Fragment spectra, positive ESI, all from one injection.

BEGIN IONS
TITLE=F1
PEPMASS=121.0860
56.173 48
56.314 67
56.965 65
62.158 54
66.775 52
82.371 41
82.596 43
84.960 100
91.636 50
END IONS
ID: Ion formula probably C5H13O3+. Some main peaks are unassigned, so the spectrum may be mixed. The spectrum may be mixed. It comes off at 6.4 min. CE 35.

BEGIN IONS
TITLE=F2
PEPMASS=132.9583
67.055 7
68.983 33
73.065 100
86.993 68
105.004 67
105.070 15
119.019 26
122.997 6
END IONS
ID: No annotation. The spectrum may be mixed. It comes off at 6.4 min. CE 35.

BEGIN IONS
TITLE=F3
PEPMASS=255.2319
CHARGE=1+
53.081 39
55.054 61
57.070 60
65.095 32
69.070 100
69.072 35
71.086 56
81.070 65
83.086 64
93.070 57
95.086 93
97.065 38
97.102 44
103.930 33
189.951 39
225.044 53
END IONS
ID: A weak lead: FA 16:1, C16H30O2, [M+H]+. The spectrum may be mixed. It comes off at 6.2 min. CE 35.
Peak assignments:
- m/z 55.054 C4H7+
- m/z 57.070 C4H9+ (loss of C12H22O2)
- m/z 69.070 C5H9+ (loss of C11H22O2)
- m/z 71.086 C5H11+ (loss of C11H20O2)
- m/z 81.070 C6H9+ (loss of C10H22O2)
- m/z 83.086 C6H11+ (loss of C10H20O2)
- m/z 93.070 C7H9+ (loss of C9H22O2)
- m/z 95.086 C7H11+ (loss of C9H20O2)
- m/z 97.065 C6H9O+ (loss of C10H22O)
- m/z 97.102 C7H13+ (loss of C9H18O2)

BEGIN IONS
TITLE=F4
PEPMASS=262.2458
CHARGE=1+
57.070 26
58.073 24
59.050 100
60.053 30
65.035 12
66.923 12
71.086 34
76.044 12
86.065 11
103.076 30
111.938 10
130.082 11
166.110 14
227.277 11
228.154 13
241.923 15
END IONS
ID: Ion formula C15H33O3+; adduct and structure open. What was isolated is the M+1 isotope of that ion. It comes off at 6.3 min. CE 35.

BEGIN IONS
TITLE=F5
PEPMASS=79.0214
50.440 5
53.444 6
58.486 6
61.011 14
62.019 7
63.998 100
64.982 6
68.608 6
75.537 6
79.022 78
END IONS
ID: [M+H]+ of C2H6OS: Dimethyl sulfoxide, C[S+](C)[O-]. It comes off at 6.2 min. CE 35.
Peak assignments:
- m/z 61.011 C2H5S+ (loss of H2O)
- m/z 79.022 C2H7OS+ precursor
Structure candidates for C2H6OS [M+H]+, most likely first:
- Dimethyl sulfoxide, C[S+](C)[O-]: 0.90
- something else: 0.10

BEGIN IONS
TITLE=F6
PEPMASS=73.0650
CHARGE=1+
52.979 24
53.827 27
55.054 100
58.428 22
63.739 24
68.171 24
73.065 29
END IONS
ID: Ion formula C4H9O+; adduct and structure open. This scan alone may not settle the call. It comes off at 6.3 min. CE 35.

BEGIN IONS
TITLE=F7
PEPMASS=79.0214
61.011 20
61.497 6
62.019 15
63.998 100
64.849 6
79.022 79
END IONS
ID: [M+H]+ of C2H6OS: Dimethyl sulfoxide, C[S+](C)[O-]. It comes off at 6.4 min. CE 35.
Peak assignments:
- m/z 61.011 C2H5S+ (loss of H2O)
- m/z 79.022 C2H7OS+ precursor
Structure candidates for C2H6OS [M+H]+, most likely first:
- Dimethyl sulfoxide, C[S+](C)[O-]: 0.90
- something else: 0.10

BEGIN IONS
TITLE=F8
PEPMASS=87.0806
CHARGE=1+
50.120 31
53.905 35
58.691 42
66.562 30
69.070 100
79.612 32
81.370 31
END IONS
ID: Ion formula C5H11O+; adduct and structure open. Some main peaks are unassigned, so the spectrum may be mixed. It comes off at 6.4 min. CE 35.

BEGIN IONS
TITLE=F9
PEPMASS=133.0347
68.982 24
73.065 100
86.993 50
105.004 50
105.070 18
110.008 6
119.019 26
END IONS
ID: Reads as magnesium adduct ion (MgC3H9O4+). The spectrum may be mixed. It comes off at 6.4 min. CE 35.

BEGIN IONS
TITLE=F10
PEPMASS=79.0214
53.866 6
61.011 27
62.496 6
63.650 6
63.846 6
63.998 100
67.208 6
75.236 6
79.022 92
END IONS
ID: [M+H]+ of C2H6OS: Dimethyl sulfoxide, C[S+](C)[O-]. It comes off at 6.3 min. CE 35.
Peak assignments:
- m/z 61.011 C2H5S+ (loss of H2O)
- m/z 79.022 C2H7OS+ precursor
Structure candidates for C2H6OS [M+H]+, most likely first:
- Dimethyl sulfoxide, C[S+](C)[O-]: 0.90
- something else: 0.10

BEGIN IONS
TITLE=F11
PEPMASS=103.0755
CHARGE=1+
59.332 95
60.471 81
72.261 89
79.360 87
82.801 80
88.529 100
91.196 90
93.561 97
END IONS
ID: Ion formula probably C5H11O2+. This scan alone may not settle the call. Some main peaks are unassigned, so the spectrum may be mixed. It comes off at 6.3 min. CE 35.

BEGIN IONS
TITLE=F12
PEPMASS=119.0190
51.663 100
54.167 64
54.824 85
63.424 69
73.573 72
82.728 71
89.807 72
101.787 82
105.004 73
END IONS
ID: Reads as magnesium adduct ion (MgC2H7O4+). This scan alone may not settle the call. It comes off at 6.3 min. CE 35.

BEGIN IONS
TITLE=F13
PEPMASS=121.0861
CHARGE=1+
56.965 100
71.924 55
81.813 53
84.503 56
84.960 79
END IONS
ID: Ion formula probably C5H13O3+. Some main peaks are unassigned, so the spectrum may be mixed. The spectrum may be mixed. It comes off at 6.2 min. CE 35.

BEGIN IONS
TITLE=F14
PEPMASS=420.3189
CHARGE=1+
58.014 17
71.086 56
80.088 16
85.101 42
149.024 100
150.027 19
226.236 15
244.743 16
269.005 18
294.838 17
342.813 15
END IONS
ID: [M+H]+ of C26H42O4; a weak lead is Diisononyl phthalate, CC(C)CCCCCCOC(=O)c1ccccc1C(=O)OCCCCCCC(C)C or something close to it. What was isolated is the M+1 isotope of that ion. It comes off at 6.4 min. CE 35.

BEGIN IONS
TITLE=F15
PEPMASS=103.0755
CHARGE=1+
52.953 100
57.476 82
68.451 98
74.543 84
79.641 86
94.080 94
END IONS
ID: Ion formula probably C5H11O2+. This scan alone may not settle the call. Some main peaks are unassigned, so the spectrum may be mixed. It comes off at 6.4 min. CE 35.

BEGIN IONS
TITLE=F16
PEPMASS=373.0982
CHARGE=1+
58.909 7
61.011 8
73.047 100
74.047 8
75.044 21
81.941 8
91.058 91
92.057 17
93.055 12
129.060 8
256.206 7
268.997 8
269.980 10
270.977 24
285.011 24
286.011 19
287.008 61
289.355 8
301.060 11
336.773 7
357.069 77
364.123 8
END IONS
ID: Likely siloxane background ion. It comes off at 6.4 min. CE 35.

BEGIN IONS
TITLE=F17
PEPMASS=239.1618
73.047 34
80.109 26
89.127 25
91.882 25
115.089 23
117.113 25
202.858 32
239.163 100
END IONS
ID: Likely siloxane background ion. This scan alone may not settle the call. The spectrum may be mixed. It comes off at 6.2 min. CE 35.

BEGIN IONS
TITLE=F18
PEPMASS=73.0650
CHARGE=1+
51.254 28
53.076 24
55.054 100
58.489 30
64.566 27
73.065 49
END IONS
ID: Ion formula C4H9O+; adduct and structure open. This scan alone may not settle the call. It comes off at 6.4 min. CE 35.

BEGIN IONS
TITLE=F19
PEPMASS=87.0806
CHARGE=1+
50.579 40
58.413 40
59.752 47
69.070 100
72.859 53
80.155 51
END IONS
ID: Ion formula C5H11O+; adduct and structure open. This scan alone may not settle the call. Some main peaks are unassigned, so the spectrum may be mixed. It comes off at 6.3 min. CE 35.

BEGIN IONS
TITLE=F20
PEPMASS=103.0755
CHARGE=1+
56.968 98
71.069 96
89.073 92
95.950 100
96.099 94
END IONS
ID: Ion C5H11O2+, likely [M+H]+ of C5H10O2; structure open. Some main peaks are unassigned, so the spectrum may be mixed. It comes off at 6.2 min. CE 35.

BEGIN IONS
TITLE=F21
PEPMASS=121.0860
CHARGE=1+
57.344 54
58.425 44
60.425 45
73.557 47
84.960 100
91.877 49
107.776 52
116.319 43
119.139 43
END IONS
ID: Ion C5H13O3+, likely [M+H]+ of C5H12O3; structure open. Some main peaks are unassigned, so the spectrum may be mixed. The spectrum may be mixed. It comes off at 6.3 min. CE 35.

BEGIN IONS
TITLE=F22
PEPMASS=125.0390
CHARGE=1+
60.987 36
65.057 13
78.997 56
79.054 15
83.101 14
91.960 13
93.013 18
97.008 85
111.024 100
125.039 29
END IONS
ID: Reads as aluminium adduct ion (AlC2H10O4+). It comes off at 6.2 min. CE 35.

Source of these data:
Source: Vibrio cholerae
Acquired on: Thermo Fusion Orbitrap
Strain: N16961 background
Method: rp pos
Material: bacterial cells
Run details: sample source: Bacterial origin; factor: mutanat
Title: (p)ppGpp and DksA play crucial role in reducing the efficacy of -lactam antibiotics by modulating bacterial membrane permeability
